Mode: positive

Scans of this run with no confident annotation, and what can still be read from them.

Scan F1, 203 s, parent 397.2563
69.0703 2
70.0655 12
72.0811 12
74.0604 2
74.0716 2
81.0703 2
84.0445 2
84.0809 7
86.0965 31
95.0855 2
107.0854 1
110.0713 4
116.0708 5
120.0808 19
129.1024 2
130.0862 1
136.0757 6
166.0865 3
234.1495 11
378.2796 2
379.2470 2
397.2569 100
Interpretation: Candidate ion formulas, none certain: C18H33N6O4+ 0.72. If right, neutral C18H32N6O4, [M+H]+. Assuming C18H33N6O4+: main product ions: 379.2470 C18H31N6O3+, 234.1495 C14H20NO2+, 166.0865 C9H12NO2+, 136.0757 C8H10NO+, 130.0862 C6H12NO2+, 129.1024 C6H13N2O+, 120.0808 C8H10N+, 116.0708 C5H10NO2+, 110.0713 C5H8N3+, 107.0854 C8H11+, 95.0855 C7H11+, 86.0965 C5H12N+, 84.0809 C5H10N+, 84.0445 C4H6NO+, 81.0703 C6H9+, 74.0604 C3H8NO+, 72.0811 C4H10N+, 70.0655 C4H8N+, 69.0703 C5H9+. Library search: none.

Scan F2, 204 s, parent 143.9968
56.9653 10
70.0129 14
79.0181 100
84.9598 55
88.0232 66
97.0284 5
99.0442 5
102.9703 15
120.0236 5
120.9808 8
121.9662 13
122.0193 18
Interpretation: Likely inorganic or metal-containing ion. This scan alone may not settle the call. (p = 0.78)

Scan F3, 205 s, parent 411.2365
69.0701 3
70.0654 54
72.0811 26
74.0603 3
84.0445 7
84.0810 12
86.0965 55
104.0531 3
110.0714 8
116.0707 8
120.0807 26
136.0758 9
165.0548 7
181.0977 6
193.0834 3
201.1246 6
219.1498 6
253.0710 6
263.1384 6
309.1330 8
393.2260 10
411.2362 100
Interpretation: Neutral losses: H2O to 393.2260. Small ions: 136.0758 C8H10NO+, 120.0807 C8H10N+, 116.0707 C5H10NO2+, 110.0714 C5H8N3+, 86.0965 C5H12N+, 84.0810 C5H10N+, 84.0445 C4H6NO+, 72.0811 C4H10N+, 70.0654 C4H8N+, 69.0701 C5H9+. Formula: undetermined. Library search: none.

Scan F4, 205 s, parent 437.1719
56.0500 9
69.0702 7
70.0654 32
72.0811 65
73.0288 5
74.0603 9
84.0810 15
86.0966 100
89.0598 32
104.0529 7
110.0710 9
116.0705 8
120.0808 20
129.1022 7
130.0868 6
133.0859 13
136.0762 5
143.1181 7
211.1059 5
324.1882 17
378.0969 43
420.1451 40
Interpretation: Neutral losses: NH3 to 420.1451. Candidate ion formulas, none certain: C24H25N2O6+ 0.58; C19H30N2NaO6S+ 0.21. Assuming C24H25N2O6+: main product ions: 420.1451 C24H22NO6+, 378.0969 C21H16NO6+, 143.1181 C7H15N2O+, 136.0762 C8H10NO+, 130.0868 C6H12NO2+, 129.1022 C6H13N2O+, 120.0808 C8H10N+, 116.0705 C5H10NO2+, 86.0966 C5H12N+, 84.0810 C5H10N+, 74.0603 C3H8NO+, 73.0288 C3H5O2+, 72.0811 C4H10N+, 70.0654 C4H8N+, 69.0702 C5H9+, 56.0500 C3H6N+. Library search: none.

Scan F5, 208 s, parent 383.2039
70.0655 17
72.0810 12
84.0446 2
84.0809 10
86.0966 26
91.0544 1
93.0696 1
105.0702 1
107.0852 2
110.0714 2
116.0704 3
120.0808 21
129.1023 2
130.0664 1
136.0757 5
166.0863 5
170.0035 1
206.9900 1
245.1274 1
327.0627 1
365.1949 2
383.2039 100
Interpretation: Small ions: 129.1023 C6H13N2O+, 120.0808 C8H10N+, 116.0704 C5H10NO2+, 110.0714 C5H8N3+, 107.0852 C8H11+, 91.0544 C7H7+, 86.0966 C5H12N+, 84.0809 C5H10N+, 84.0446 C4H6NO+, 72.0810 C4H10N+, 70.0655 C4H8N+. Candidate ion formulas, none certain: C16H27N6O5+ 0.30. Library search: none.

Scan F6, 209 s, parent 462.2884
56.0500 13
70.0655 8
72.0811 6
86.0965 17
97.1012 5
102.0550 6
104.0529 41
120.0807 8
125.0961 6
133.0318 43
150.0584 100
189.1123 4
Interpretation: Tentative composition C23H44NO6S+. (p = 0.72).
Assigned peaks: 56.0500: C3H6N+; 70.0655: C4H8N+; 72.0811: C4H10N+; 86.0965: C5H12N+; 97.1012: C7H13+; 102.0550: C4H8NO2+; 104.0529: C4H10NS+; 120.0807: C8H10N+; 125.0961: C8H13O+; 133.0318: C5H9O2S+; 150.0584: C5H12NO2S+; 189.1123: C9H17O4+

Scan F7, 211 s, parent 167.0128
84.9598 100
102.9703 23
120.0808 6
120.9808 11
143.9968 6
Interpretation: Likely inorganic or metal-containing ion. (p = 0.80)

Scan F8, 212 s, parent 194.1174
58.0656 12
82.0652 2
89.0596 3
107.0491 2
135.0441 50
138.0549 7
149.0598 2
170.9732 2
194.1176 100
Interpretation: Tentatively (4-carboxyphenyl)methyl-trimethylazanium, C[N+](C)(C)Cc1ccc(C(=O)O)cc1 (C11H16NO2, [M]+). (p = 0.55).
Assigned peaks: 58.0656: C3H8N+; 82.0652: C5H8N+; 107.0491: C7H7O+ loss of C4H9NO; 135.0441: C8H7O2+ loss of C3H9N; 138.0549: C7H8NO2+ loss of C4H8; 149.0598: C9H9O2+ loss of C2H7N; 194.1176: C11H16NO2+ precursor
Chance of each structure for C11H16NO2 [M]+: (4-carboxyphenyl)methyl-trimethylazanium, C[N+](C)(C)Cc1ccc(C(=O)O)cc1 55%; (3-carboxyphenyl)methyl-trimethylazanium, C[N+](C)(C)Cc1cccc(C(=O)O)c1 6%; none of these 39%

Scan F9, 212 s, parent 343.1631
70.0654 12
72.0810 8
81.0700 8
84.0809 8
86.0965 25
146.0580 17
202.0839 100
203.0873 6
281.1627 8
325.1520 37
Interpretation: Tentative composition C17H24N2NaO4+. This ion alone may not settle the call. (p = 0.59).
Assigned peaks: 70.0654: C4H8N+; 72.0810: C4H10N+; 81.0700: C6H9+; 84.0809: C5H10N+; 86.0965: C5H12N+; 146.0580: C7H9NNaO+; 202.0839: C10H13NNaO2+; 281.1627: C16H22N2NaO+ loss of CH2O3; 325.1520: C17H22N2NaO3+ loss of H2O

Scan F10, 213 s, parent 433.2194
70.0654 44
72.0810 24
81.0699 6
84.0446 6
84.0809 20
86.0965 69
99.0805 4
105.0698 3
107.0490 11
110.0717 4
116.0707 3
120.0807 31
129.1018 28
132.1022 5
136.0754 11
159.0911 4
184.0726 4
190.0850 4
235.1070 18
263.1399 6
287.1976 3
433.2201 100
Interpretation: Small ions: 159.0911 C10H11N2+, 132.1022 C6H14NO2+, 120.0807 C8H10N+, 99.0805 C6H11O+, 86.0965 C5H12N+, 84.0809 C5H10N+, 84.0446 C4H6NO+, 81.0699 C6H9+, 72.0810 C4H10N+, 70.0654 C4H8N+. Candidate ion formulas, none certain: C20H29N6O5+ 0.17. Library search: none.

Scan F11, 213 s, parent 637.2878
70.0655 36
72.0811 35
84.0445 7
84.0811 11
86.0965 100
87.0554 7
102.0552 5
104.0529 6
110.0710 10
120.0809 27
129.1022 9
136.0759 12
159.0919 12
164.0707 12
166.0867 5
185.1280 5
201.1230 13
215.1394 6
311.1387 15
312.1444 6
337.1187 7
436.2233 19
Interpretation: Ion C33H41N4O9+, likely [M+H]+ of C33H40N4O9; structure open. (p = 0.85).
Assigned peaks: 70.0655: C4H8N+; 72.0811: C4H10N+; 84.0445: C4H6NO+; 84.0811: C5H10N+; 86.0965: C5H12N+; 87.0554: C3H7N2O+; 102.0552: C4H8NO2+; 110.0710: C5H8N3+; 120.0809: C8H10N+; 129.1022: C6H13N2O+; 136.0759: C8H10NO+; 159.0919: C10H11N2+; 164.0707: C9H10NO2+; 166.0867: C9H12NO2+; 185.1280: C9H17N2O2+; 201.1230: C9H17N2O3+; 215.1394: C10H19N2O3+; 311.1387: C18H19N2O3+; 337.1187: C19H17N2O4+; 436.2233: C25H30N3O4+

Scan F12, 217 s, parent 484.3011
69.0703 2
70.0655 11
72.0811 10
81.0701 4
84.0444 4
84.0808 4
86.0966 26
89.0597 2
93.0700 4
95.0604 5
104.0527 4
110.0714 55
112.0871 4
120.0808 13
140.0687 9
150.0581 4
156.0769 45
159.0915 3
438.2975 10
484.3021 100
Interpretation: Ion C24H42N3O7+, likely [M+H]+ of C24H41N3O7; structure open. Likely class: Carboxylic acids and derivatives. This scan alone may not settle the call. (p = 0.77).
Assigned peaks: 69.0703: C5H9+; 70.0655: C4H8N+; 72.0811: C4H10N+; 81.0701: C6H9+; 84.0444: C4H6NO+; 84.0808: C5H10N+; 86.0966: C5H12N+; 93.0700: C7H9+; 95.0604: C5H7N2+; 110.0714: C5H8N3+; 112.0871: C5H10N3+; 120.0808: C8H10N+; 156.0769: C6H10N3O2+; 159.0915: C10H11N2+; 438.2975: C23H40N3O5+ loss of CH2O2; 484.3021: C24H42N3O7+ precursor

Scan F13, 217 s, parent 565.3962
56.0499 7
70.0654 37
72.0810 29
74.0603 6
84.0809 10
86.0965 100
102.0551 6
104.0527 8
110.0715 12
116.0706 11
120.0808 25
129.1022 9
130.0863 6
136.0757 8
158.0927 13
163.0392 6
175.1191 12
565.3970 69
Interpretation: Tentatively Arg-CA, CC(CCC(=O)NC(CCCNC(=N)N)C(=O)O)C1CCC2C3C(O)CC4CC(O)CCC4(C)C3CC(O)C12C or a related isomer (C30H52N4O6, [M+H]+). This scan alone may not settle the call. (p = 0.58).
Assigned peaks: 56.0499: C3H6N+; 70.0654: C4H8N+; 72.0810: C4H10N+; 74.0603: C3H8NO+; 84.0809: C5H10N+; 86.0965: C5H12N+; 102.0551: C4H8NO2+; 110.0715: C5H8N3+; 116.0706: C5H10NO2+; 120.0808: C8H10N+; 129.1022: C6H13N2O+; 130.0863: C6H12NO2+; 136.0757: C8H10NO+; 158.0927: C6H12N3O2+; 163.0392: C9H7O3+; 175.1191: C6H15N4O2+; 565.3970: C30H53N4O6+ precursor

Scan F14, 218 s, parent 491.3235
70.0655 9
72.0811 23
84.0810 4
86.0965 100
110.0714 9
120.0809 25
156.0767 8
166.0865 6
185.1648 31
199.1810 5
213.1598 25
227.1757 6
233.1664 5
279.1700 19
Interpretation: Tentatively CC(C)CC(N)C(=O)NC(CC(C)C)C(=O)NC(C(=O)NC(Cc1ccccc1)C(=O)O)C(C)C or a related isomer (C26H42N4O5, [M+H]+). (p = 0.53).
Assigned peaks: 70.0655: C4H8N+; 72.0811: C4H10N+; 84.0810: C5H10N+; 86.0965: C5H12N+; 110.0714: C5H8N3+; 120.0809: C8H10N+; 156.0767: C6H10N3O2+; 166.0865: C9H12NO2+; 185.1648: C10H21N2O+; 199.1810: C11H23N2O+; 213.1598: C11H21N2O2+; 227.1757: C12H23N2O2+; 279.1700: C15H23N2O3+

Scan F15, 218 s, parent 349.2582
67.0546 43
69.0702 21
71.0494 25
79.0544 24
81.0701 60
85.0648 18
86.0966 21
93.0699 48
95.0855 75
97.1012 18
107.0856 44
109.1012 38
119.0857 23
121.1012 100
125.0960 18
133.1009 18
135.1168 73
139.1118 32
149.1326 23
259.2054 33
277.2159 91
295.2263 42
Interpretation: Neutral losses: 3 H2O to 295.2263. Small ions: 149.1326 C11H17+, 139.1118 C9H15O+, 135.1168 C10H15+, 133.1009 C10H13+, 121.1012 C9H13+, 119.0857 C9H11+, 109.1012 C8H13+, 107.0856 C8H11+, 97.1012 C7H13+, 95.0855 C7H11+, 93.0699 C7H9+, 86.0966 C5H12N+, 85.0648 C5H9O+, 81.0701 C6H9+, 79.0544 C6H7+, 71.0494 C4H7O+, 69.0702 C5H9+, 67.0546 C5H7+. Formula: undetermined. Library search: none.

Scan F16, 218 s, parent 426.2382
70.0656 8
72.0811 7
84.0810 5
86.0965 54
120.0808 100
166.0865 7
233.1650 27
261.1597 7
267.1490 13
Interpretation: Tentatively Leu-Phe-Phe, CC(C)CC(N)C(=O)NC(Cc1ccccc1)C(=O)NC(Cc1ccccc1)C(=O)O or a related isomer (C24H31N3O4, [M+H]+). (p = 0.53).
Assigned peaks: 70.0656: C4H8N+; 72.0811: C4H10N+; 84.0810: C5H10N+; 86.0965: C5H12N+; 120.0808: C8H10N+; 166.0865: C9H12NO2+; 233.1650: C14H21N2O+; 261.1597: C15H21N2O2+; 267.1490: C17H19N2O+
Chance of each structure for C24H31N3O4 [M+H]+: Phe-Leu-Phe, CC(C)CC(NC(=O)C(N)Cc1ccccc1)C(=O)NC(Cc1ccccc1)C(=O)O 25%; Leu-Phe-Phe, CC(C)CC(N)C(=O)NC(Cc1ccccc1)C(=O)NC(Cc1ccccc1)C(=O)O 14%; Phe-Phe-Leu, CC(C)CC(NC(=O)C(Cc1ccccc1)NC(=O)C(N)Cc1ccccc1)C(=O)O 4%; Phe-Ile-Phe, CCC(C)C(NC(=O)C(N)Cc1ccccc1)C(=O)NC(Cc1ccccc1)C(=O)O 3%; none of these 54%

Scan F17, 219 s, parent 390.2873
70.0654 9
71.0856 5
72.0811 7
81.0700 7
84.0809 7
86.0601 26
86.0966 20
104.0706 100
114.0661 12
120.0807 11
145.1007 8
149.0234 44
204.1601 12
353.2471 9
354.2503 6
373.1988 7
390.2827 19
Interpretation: Tentative composition C20H40NO6+. This scan alone may not settle the call. (p = 0.62).
Assigned peaks: 71.0856: C5H11+; 81.0700: C6H9+; 145.1007: C11H13+; 149.0234: C8H5O3+; 204.1601: C10H22NO3+; 390.2827: C20H40NO6+ precursor

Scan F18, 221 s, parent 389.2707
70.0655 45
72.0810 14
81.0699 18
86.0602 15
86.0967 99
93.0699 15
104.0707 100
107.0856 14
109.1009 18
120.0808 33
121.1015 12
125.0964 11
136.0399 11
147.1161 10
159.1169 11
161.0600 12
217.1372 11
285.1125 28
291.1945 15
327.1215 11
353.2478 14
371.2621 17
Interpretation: Small ions: 159.1169 C12H15+, 125.0964 C8H13O+, 121.1015 C9H13+, 120.0808 C8H10N+, 109.1009 C8H13+, 107.0856 C8H11+, 104.0707 C4H10NO2+, 93.0699 C7H9+, 86.0967 C5H12N+, 86.0602 C4H8NO+, 81.0699 C6H9+, 72.0810 C4H10N+, 70.0655 C4H8N+. Formula: undetermined. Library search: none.

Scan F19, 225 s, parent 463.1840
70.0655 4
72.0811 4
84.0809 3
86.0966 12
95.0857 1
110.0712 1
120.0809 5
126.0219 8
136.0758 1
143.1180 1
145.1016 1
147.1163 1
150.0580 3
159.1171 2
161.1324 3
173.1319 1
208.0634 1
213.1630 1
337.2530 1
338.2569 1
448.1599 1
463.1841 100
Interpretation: Likely Diferuloyl putrescine, COc1cc(C=CC(=O)NCCCCNC(=O)C=Cc2ccc(O)c(OC)c2)ccc1O (C24H28N2O6, [M+Na]+). Likely class: Cinnamic acids and derivatives. This ion alone may not settle the call. (p = 0.89).
Assigned peaks: 70.0655: C4H8N+; 72.0811: C4H10N+; 84.0809: C5H10N+; 86.0966: C5H12N+; 95.0857: C7H11+; 120.0809: C8H10N+; 136.0758: C8H10NO+; 143.1180: C7H15N2O+; 145.1016: C11H13+; 147.1163: C11H15+; 159.1171: C12H15+; 161.1324: C12H17+; 173.1319: C13H17+; 208.0634: C13H8N2O+•; 213.1630: C16H21+; 463.1841: C24H28N2NaO6+ precursor

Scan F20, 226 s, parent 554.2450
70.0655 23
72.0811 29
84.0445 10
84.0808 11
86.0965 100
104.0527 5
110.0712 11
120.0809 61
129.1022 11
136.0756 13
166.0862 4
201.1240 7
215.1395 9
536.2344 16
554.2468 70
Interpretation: Neutral losses: H2O to 536.2344. Small ions: 120.0809 C8H10N+, 110.0712 C5H8N3+, 86.0965 C5H12N+, 84.0808 C5H10N+, 84.0445 C4H6NO+, 72.0811 C4H10N+, 70.0655 C4H8N+. Candidate ion formulas, none certain: C24H36N5O10+ 0.12. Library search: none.

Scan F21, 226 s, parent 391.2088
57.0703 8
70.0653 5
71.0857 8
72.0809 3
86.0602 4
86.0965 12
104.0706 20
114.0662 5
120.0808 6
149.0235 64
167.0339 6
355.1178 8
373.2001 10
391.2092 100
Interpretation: Small ions: 120.0808 C8H10N+, 114.0662 C4H8N3O+, 104.0706 C4H10NO2+, 86.0965 C5H12N+, 86.0602 C4H8NO+, 71.0857 C5H11+, 70.0653 C4H8N+, 57.0703 C4H9+. Candidate ion formulas, none certain: C18H27N6O4+ 0.41. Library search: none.

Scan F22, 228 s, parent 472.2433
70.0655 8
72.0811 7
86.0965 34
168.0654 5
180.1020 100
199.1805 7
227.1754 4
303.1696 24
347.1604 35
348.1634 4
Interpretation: Tentative composition C25H34N3O6+. This ion alone may not settle the call. (p = 0.69).
Assigned peaks: 70.0655: C4H8N+; 72.0811: C4H10N+; 86.0965: C5H12N+; 168.0654: C8H10NO3+; 180.1020: C10H14NO2+; 199.1805: C11H23N2O+; 227.1754: C12H23N2O2+; 303.1696: C17H23N2O3+; 347.1604: C18H23N2O5+
